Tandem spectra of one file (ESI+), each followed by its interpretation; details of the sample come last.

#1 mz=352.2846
307.2634 / 100 C20H35O2+
335.2596 / 81 C21H35O3+
89.0598 / 66
317.2114 / 61
317.2482 / 59 C21H33O2+
95.0856 / 57 C7H11+
335.2209 / 47
109.1013 / 46 C8H13+
303.1965 / 45
133.1013 / 43 C10H13+
81.0701 / 41 C6H9+
133.0861 / 41
195.1226 / 39
121.1013 / 39 C9H13+
107.0856 / 38 C8H11+
119.0856 / 36 C9H11+
85.1014 / 35 C6H13+
123.0806 / 34 C8H11O+
285.1854 / 33
261.1849 / 33
303.1595 / 33
334.0911 / 31
135.1167 / 29 C10H15+
161.1328 / 28 C12H17+
289.2162 / 27 C19H29O2+
145.1014 / 25 C11H13+
83.0857 / 24 C6H11+
123.1168 / 24 C9H15+
159.1174 / 24 C12H15+
243.1386 / 23
173.1324 / 23 C13H17+
93.0701 / 23 C7H9+
299.2006 / 23
147.1171 / 22 C11H15+
153.0909 / 21 C9H13O2+
109.0650 / 21 C7H9O+
Annotation?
Ion C21H38NO3+, likely [M+NH4]+ of C21H34O3; structure open. Retention 10.2 min.

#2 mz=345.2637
277.2164 / 100 C18H29O2+
121.1012 / 71 C9H13+
113.0961 / 67 C7H13O+
95.0856 / 66 C7H11+
139.1118 / 65 C9H15O+
309.2428 / 63 C19H33O3+
85.1013 / 55 C6H13+
81.0701 / 38 C6H9+
165.1275 / 36 C11H17O+
295.2269 / 36 C18H31O3+
93.0699 / 34 C7H9+
147.1169 / 33 C11H15+
217.1435 / 31 C11H21O4+
149.0962 / 29 C10H13O+
107.0856 / 28 C8H11+
183.1380 / 24 C11H19O2+
185.1174 / 23 C10H17O3+
193.1224 / 18
79.0544 / 18 C6H7+
155.1067 / 18 C9H15O2+
167.1067 / 17 C10H15O2+
131.0856 / 16 C10H11+
259.2059 / 15 C18H27O+
97.1012 / 15 C7H13+
99.0805 / 14 C6H11O+
119.0856 / 14 C9H11+
109.1012 / 14 C8H13+
125.0961 / 13 C8H13O+
105.0700 / 13 C8H9+
133.1012 / 13 C10H13+
157.1223 / 12 C9H17O2+
97.0649 / 12 C6H9O+
83.0857 / 12 C6H11+
161.1326 / 10 C12H17+
135.1168 / 10 C10H15+
123.1169 / 10 C9H15+
Identity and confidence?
A weak lead: FA 18:1;O3 methyl ester, C19H36O5, [M+H]+. Retention 10.1 min.

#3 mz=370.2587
237.1124 / 100
209.1173 / 67 C12H17O3+
325.2014 / 43 C18H29O5+
269.1386 / 39 C14H21O5+
293.1751 / 24 C17H25O4+
181.0496 / 4
153.0547 / 4
191.1067 / 3
95.0856 / 3
121.1011 / 3
109.1013 / 3
251.1277 / 3
107.0857 / 3
111.0440 / 3
321.1699 / 3
88.0758 / 3
115.0390 / 2
81.0701 / 2
289.1443 / 2
123.0804 / 2
99.0805 / 2
133.1013 / 2
261.1491 / 2
Which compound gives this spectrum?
Tentative composition C20H36NO5+. Retention 10.2 min.

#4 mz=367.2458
367.2459 / 100 precursor
121.1013 / 15 C9H13+
123.0806 / 15 C8H11O+
109.1013 / 14 C8H13+
95.0856 / 14 C7H11+
107.0856 / 13 C8H11+
278.2202 / 10
81.0701 / 10 C6H9+
119.0857 / 9 C9H11+
133.1013 / 9 C10H13+
93.0700 / 8 C7H9+
145.1012 / 7 C11H13+
137.0963 / 7 C9H13O+
159.1172 / 6 C12H15+
139.0754 / 6 C8H11O2+
135.0805 / 6 C9H11O+
135.1171 / 6 C10H15+
147.1170 / 6 C11H15+
97.0649 / 6 C6H9O+
111.0804 / 6 C7H11O+
200.1724 / 6
123.1167 / 6 C9H15+
109.0648 / 6 C7H9O+
149.0962 / 5 C10H13O+
173.1329 / 5 C13H17+
350.2414 / 5
95.0493 / 5 C6H7O+
105.0699 / 5 C8H9+
83.0857 / 5 C6H11+
85.0649 / 5 C5H9O+
161.1328 / 5 C12H17+
161.0962 / 5 C11H13O+
125.0960 / 5 C8H13O+
257.1546 / 5
113.0964 / 4 C7H13O+
163.1117 / 4 C11H15O+
Best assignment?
Tentative composition C19H36NaO5+. This scan alone may not settle the call. Retention 10.2 min.

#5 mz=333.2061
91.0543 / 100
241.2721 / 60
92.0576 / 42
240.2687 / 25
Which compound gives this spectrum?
Composition C20H29O4+; not identified further. This scan alone may not settle the call. Retention 10.1 min.

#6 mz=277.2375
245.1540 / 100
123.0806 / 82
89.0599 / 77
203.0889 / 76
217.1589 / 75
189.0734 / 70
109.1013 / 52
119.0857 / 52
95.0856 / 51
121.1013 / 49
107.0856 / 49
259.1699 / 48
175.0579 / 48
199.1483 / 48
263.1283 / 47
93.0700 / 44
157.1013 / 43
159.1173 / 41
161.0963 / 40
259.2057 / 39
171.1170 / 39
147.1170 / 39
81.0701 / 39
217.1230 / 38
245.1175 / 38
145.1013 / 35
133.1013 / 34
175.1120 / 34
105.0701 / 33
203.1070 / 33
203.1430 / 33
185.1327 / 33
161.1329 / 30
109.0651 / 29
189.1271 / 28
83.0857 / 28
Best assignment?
Tentative composition C15H33O4+. Retention 10.1 min.

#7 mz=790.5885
117.0911 / 100 C6H13O2+
175.1330 / 42 C9H19O3+
115.0754 / 24 C6H11O2+
233.1748 / 16 C12H25O4+
99.0806 / 8 C6H11O+
97.0648 / 6 C6H9O+
87.0441 / 5 C4H7O2+
291.2165 / 5 C15H31O5+
101.0963 / 4 C6H13O+
81.0701 / 3
157.1225 / 3
95.0492 / 3
What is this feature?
[M+NH4]+ of C39H80O14, probably CC(O)COC(C)COC(C)COC(C)COC(C)COC(C)COC(C)COC(C)COC(C)COC(C)COC(C)COC(C)COC(C)CO. Likely class: Organooxygen compounds. Retention 10.2 min.
Structure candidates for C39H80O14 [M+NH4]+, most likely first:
  CC(O)COC(C)COC(C)COC(C)COC(C)COC(C)COC(C)COC(C)COC(C)COC(C)COC(C)COC(C)COC(C)CO, p=75%
  other, p=25%

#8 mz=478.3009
259.1542 / 100 C13H23O5+
443.2645 / 86 C23H39O8+
125.0962 / 71 C8H13O+
203.1278 / 50 C10H19O4+
227.1278 / 48 C12H19O4+
97.1013 / 41 C7H13+
189.1123 / 25 C9H17O4+
107.0856 / 22 C8H11+
135.0805 / 17 C9H11O+
153.0912 / 16 C9H13O2+
171.1016 / 13 C9H15O3+
83.0857 / 10 C6H11+
93.0700 / 7 C7H9+
157.1223 / 7 C9H17O2+
81.0701 / 7 C6H9+
95.0855 / 6 C7H11+
109.1012 / 6 C8H13+
185.1171 / 5 C10H17O3+
79.0545 / 5 C6H7+
121.1012 / 5 C9H13+
111.0806 / 5 C7H11O+
119.0857 / 5 C9H11+
133.1014 / 4
105.0699 / 4
123.0806 / 4
143.1068 / 3
109.0649 / 3
159.1170 / 3
145.1014 / 3
83.0493 / 3
429.2481 / 3
131.0858 / 3
397.2234 / 3
149.0962 / 3
171.1168 / 3
139.1115 / 3
Annotation?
Tentative composition C23H44NO9+. Retention 10.1 min.

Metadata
Source given for the study: environmental samples
Acquired on: Q Exactive
Study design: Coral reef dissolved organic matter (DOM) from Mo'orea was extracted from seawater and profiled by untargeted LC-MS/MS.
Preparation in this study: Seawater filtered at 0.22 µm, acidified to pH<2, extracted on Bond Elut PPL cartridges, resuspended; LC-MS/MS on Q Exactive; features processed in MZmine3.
Method: Q Exactive LC-MS/MS, PPL extract
Material: seawater DOM (PPL extract)
Setting: coral reef, Mo'orea
Project: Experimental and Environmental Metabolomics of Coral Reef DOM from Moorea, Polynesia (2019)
